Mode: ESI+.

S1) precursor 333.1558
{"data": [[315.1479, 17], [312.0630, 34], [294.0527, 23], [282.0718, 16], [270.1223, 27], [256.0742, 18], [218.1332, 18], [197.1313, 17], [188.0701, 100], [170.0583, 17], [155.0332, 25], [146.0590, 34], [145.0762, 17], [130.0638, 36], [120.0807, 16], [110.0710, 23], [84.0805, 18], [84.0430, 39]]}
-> Candidate ion formulas, none certain: C16H21N4O4+, score 0.30. Precursor loses H2O to 315.1479. Fragments with one fitting formula: 84.0805 C5H10N+. Possible markers: 84.0805 (lysine or pipecolate immonium). RT 142 s.

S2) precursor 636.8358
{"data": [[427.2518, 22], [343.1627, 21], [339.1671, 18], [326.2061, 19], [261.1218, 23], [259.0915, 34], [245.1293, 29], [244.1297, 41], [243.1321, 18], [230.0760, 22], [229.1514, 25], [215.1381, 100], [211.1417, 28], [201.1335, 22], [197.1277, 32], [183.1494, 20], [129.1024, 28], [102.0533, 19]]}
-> Fragments with one fitting formula: 102.0533 C4H8NO2+. RT 230 s.

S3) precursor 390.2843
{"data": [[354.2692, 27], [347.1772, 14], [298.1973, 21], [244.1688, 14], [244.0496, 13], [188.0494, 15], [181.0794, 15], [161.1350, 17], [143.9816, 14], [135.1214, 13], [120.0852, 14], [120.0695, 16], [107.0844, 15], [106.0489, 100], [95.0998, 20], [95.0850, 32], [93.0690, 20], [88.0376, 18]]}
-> Fragments with one fitting formula: 106.0489 C3H8NO3+, 88.0376 C3H6NO2+. RT 290 s.

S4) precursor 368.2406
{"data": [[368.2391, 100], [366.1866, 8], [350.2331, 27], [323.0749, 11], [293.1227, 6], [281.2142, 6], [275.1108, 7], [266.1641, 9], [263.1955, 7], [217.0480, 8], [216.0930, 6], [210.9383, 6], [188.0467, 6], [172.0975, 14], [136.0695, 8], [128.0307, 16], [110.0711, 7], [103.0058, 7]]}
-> Tentative composition C18H35NNaO5+. Another ion of the same compound would help confirm this. RT 307 s.

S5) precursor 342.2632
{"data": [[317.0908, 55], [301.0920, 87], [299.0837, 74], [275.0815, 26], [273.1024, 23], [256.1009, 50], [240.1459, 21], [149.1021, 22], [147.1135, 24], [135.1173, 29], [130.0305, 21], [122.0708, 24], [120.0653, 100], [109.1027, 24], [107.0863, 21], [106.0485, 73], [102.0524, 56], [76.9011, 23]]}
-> Tentative composition C19H36NO4+. Some main peaks are unassigned, so the spectrum may be mixed. RT 311 s.

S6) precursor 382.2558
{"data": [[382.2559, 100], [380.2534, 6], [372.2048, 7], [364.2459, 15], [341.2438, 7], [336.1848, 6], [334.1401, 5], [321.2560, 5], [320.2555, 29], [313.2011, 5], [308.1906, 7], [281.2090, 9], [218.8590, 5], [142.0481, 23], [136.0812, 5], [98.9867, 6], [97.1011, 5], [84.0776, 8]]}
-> Composition C19H37NNaO5+; not identified further. This scan alone may not settle the call. RT 316 s.

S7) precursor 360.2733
{"data": [[342.2635, 10, "C19H36NO4+ (loss of H2O)"], [324.2551, 30, "C19H34NO3+ (loss of 2 H2O)"], [278.2518, 13], [237.2213, 11, "C16H29O+"], [164.1738, 10], [153.1264, 14, "C10H17O+"], [135.1168, 19, "C10H15+"], [133.1016, 12, "C10H13+"], [121.0977, 16], [120.0637, 35, "C4H10NO3+"], [119.0891, 10], [109.0980, 12], [106.0493, 100, "C3H8NO3+"], [105.9744, 11], [102.0542, 47, "C4H8NO2+"], [96.0909, 12], [95.0853, 15, "C7H11+"], [88.0396, 14, "C3H6NO2+"]]}
-> Tentative composition C19H38NO5+. RT 330 s.

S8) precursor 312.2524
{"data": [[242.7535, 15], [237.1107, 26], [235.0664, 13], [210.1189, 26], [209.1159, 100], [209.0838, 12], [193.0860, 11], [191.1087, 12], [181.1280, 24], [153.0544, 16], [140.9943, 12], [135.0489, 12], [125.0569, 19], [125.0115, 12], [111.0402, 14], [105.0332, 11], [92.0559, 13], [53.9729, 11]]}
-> No confident match or formula. RT 334 s.

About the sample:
Source given for the study: environmental samples
Instrument: maXis
Preparation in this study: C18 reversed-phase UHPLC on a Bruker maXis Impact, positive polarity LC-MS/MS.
Setting: cave
Material: bacterial isolate
Data set: Cave Bacteria Metabolic Profiling
Tags: Cave Bacteria
